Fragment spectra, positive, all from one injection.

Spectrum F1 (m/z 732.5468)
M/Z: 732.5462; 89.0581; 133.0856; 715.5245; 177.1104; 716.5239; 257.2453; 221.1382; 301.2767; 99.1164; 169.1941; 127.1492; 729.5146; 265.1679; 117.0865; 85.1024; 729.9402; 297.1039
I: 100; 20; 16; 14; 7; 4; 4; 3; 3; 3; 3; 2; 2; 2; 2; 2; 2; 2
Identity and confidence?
Tentatively CCCCCCCCCCCCOCCOCCOCCOCCOCCOCCOCCOCCOCCOCCOCCOCCO or a related isomer (C36H74O13, [M+NH4]+). Likely class: Organooxygen compounds. Elutes at 394 s.
Ranked candidates for C36H74O13 [M+NH4]+: CCCCCCCCCCCCOCCOCCOCCOCCOCCOCCOCCOCCOCCOCCOCCOCCO (42%); not listed (58%)
Fragment ions: 732.5462 C36H78NO13+ (precursor); 257.2453 C16H33O2+; 221.1382 C10H21O5+; 177.1104 C8H17O4+; 169.1941 C12H25+; 133.0856 C6H13O3+; 99.1164 C7H15+; 89.0581 C4H9O2+

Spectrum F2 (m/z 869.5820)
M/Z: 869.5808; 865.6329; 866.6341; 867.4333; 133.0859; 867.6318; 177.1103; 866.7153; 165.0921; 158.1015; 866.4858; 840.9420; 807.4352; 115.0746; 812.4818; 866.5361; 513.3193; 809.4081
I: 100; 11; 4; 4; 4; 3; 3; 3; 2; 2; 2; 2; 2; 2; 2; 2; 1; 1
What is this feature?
Tentative composition C42H86NaO16+. Another ion of the same compound would help confirm this. Elutes at 393 s.

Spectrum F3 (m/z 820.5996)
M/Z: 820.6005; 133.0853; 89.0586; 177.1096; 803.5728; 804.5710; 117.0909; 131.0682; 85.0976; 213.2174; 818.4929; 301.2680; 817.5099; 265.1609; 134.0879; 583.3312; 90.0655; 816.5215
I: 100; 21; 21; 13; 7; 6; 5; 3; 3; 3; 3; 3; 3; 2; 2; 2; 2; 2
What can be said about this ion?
Ion C40H86NO15+, likely [M+NH4]+ of C40H82O15; structure open. Likely class: Organooxygen compounds. Elutes at 393 s.
Ranked candidates for C40H82O15 [M+NH4]+: CCCCCCCCCCCCOCCOCCOCCOCCOCCOCCOCCOCCOCCOCCOCCOCCOCCOCCO (44%); not listed (56%)
Fragment ions: 820.6005 C40H86NO15+ (precursor); 803.5728 C40H83O15+ loss of NH3; 265.1609 C12H25O6+; 177.1096 C8H17O4+; 133.0853 C6H13O3+; 131.0682 C6H11O3+; 117.0909 C6H13O2+; 89.0586 C4H9O2+

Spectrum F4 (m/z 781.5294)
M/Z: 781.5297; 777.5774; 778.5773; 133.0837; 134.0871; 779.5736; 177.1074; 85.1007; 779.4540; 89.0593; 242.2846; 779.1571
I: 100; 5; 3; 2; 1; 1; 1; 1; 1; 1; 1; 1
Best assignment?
Tentative composition C38H78NaO14+. Another ion of the same compound would help confirm this. Elutes at 393 s.

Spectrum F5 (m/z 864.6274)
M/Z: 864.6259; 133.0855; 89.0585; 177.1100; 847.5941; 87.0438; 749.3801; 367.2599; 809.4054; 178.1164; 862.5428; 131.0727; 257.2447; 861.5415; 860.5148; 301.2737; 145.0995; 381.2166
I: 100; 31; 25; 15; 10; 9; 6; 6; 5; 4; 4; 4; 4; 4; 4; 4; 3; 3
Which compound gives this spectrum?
Ion C42H90NO16+, likely [M+NH4]+ of C42H86O16; structure open. Elutes at 392 s.
Ranked candidates for C42H86O16 [M+NH4]+: CCCCCCCCCCCCOCCOCCOCCOCCOCCOCCOCCOCCOCCOCCOCCOCCOCCOCCOCCO (39%); not listed (61%)
Fragment ions: 864.6259 C42H90NO16+ (precursor); 847.5941 C42H87O16+ loss of NH3; 381.2166 C28H29O+; 367.2599 C25H35O2+; 301.2737 C18H37O3+; 257.2447 C16H33O2+; 177.1100 C8H17O4+; 145.0995 C11H13+; 133.0855 C6H13O3+; 89.0585 C4H9O2+; 87.0438 C4H7O2+

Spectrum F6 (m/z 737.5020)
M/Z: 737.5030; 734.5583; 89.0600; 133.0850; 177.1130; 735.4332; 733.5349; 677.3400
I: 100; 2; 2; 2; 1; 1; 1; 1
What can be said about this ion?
Tentative composition C36H74NaO13+. Another ion of the same compound would help confirm this. Elutes at 393 s.

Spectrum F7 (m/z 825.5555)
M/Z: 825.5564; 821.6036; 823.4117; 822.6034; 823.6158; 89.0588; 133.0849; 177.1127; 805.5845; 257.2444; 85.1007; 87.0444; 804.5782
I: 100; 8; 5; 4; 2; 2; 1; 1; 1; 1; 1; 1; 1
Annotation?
Tentative composition C40H82NaO15+. Another ion of the same compound would help confirm this. Elutes at 392 s.

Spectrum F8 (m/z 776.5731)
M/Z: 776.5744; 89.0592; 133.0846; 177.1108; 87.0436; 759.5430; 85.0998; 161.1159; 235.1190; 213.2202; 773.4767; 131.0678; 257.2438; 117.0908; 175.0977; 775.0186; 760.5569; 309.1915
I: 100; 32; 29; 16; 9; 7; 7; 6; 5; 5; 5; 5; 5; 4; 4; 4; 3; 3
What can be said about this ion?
Tentatively CCCCCCCCCCCCOCCOCCOCCOCCOCCOCCOCCOCCOCCOCCOCCOCCOCCO or a related isomer (C38H78O14, [M+NH4]+). Likely class: Organooxygen compounds. Elutes at 393 s.
Ranked candidates for C38H78O14 [M+NH4]+: CCCCCCCCCCCCOCCOCCOCCOCCOCCOCCOCCOCCOCCOCCOCCOCCOCCO (37%); not listed (63%)
Fragment ions: 776.5744 C38H82NO14+ (precursor); 759.5430 C38H79O14+ loss of NH3; 257.2438 C16H33O2+; 213.2202 C14H29O+; 177.1108 C8H17O4+; 161.1159 C8H17O3+; 133.0846 C6H13O3+; 117.0908 C6H13O2+; 89.0592 C4H9O2+; 87.0436 C4H7O2+; 85.0998 C6H13+

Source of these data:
Source: Homo sapiens
MS platform: maXis
Study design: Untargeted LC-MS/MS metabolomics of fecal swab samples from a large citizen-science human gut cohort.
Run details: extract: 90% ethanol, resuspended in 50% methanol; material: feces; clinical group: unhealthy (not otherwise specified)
Title: AmericanGut3K dataset
Accession: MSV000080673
